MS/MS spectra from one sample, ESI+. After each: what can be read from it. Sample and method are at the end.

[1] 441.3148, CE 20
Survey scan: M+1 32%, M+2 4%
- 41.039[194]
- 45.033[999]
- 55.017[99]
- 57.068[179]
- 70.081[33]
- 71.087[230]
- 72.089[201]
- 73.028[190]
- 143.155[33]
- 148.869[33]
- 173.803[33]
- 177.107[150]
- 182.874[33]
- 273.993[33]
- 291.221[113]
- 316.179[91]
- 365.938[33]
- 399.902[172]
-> Fragments with one fitting formula: 73.028 C3H5O2+, 71.087 C5H11+, 57.068 C4H9+, 55.017 C3H3O+, 45.033 C2H5O+, 41.039 C3H5+. RT 0 s.

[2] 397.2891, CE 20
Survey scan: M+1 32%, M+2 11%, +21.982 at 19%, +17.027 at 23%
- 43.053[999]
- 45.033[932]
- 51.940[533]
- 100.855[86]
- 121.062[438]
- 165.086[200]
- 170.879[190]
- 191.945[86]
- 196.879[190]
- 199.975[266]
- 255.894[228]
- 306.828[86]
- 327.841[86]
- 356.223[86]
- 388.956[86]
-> Fragments with one fitting formula: 45.033 C2H5O+, 43.053 C3H7+. RT 0 s.

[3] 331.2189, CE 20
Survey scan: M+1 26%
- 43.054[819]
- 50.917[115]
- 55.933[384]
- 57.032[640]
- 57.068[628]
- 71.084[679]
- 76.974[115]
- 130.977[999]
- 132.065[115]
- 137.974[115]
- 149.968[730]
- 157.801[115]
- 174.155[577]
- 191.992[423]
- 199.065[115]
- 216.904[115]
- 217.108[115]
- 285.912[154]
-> Fragments with one fitting formula: 71.084 C5H11+, 57.068 C4H9+, 57.032 C3H5O+, 43.054 C3H7+. RT 0 s.

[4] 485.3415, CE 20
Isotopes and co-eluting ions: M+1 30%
- 84.078[180]
- 132.105[180]
- 132.832[180]
- 133.084[999]
- 178.142[180]
- 210.175[180]
- 247.206[420] [C17H27O+]
- 249.269[180]
- 261.831[180]
- 297.041[180]
- 334.816[180]
- 359.201[739] [C18H31O7+ loss of C9H18]
- 359.237[440] [C19H35O6+ loss of C8H14O]
- 369.231[180]
- 404.805[180]
- 410.937[180]
- 417.845[180]
- 461.887[180]
-> Best ion formula, uncertain: C27H49O7+. RT 1 s.
Chance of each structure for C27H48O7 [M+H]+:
- CCCCCCCCCc1ccc(OCCOCCOCCOCCOCCOCCO)cc1: 0.44
- other: 0.56

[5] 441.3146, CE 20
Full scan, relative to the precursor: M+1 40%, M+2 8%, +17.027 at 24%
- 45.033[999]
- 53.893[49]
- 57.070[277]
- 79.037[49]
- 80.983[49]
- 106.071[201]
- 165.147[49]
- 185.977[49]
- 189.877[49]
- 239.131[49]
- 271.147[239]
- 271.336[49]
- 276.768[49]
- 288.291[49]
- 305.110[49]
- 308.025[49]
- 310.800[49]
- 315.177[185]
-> Fragments with one fitting formula: 57.070 C4H9+, 45.033 C2H5O+. RT 1 s.

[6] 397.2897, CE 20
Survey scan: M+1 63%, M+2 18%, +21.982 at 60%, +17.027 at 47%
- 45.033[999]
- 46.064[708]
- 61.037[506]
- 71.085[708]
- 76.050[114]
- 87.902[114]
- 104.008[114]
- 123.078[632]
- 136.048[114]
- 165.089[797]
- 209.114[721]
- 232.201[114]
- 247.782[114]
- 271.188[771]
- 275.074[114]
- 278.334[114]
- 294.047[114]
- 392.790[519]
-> Fragments with one fitting formula: 71.085 C5H11+, 46.064 C2H8N+, 45.033 C2H5O+. RT 1 s.

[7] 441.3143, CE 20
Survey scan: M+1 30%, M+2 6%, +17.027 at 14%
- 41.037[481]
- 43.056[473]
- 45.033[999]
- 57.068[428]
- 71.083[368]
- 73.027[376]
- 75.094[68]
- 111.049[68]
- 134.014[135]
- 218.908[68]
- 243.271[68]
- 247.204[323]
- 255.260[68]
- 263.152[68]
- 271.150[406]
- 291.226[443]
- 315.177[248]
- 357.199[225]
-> Fragments with one fitting formula: 73.027 C3H5O2+, 71.083 C5H11+, 57.068 C4H9+, 45.033 C2H5O+, 43.056 C3H7+, 41.037 C3H5+. RT 1 s.

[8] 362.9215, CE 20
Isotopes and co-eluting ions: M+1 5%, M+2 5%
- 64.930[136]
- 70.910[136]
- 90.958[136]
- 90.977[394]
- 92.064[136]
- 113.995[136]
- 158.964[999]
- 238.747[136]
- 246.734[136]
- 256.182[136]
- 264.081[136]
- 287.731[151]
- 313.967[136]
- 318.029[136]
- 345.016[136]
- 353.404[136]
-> Reads as inorganic or metal-containing ion. RT 19 s.

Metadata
Organism: Homo sapiens
Acquired on: Bruker TIMS tof MS
Preparation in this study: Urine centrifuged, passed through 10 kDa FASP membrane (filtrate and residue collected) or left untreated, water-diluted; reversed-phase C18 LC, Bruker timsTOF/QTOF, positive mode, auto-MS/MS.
Extract: untreated raw urine
Material: urine
Run details: factor: Metabolite peak Area; chromatography: Reversed phase; Bruker Intensity Solo 1.8 C18-2 (2.1 × 100 mm 1.8 μm 90 Å); sample source: Urine
Data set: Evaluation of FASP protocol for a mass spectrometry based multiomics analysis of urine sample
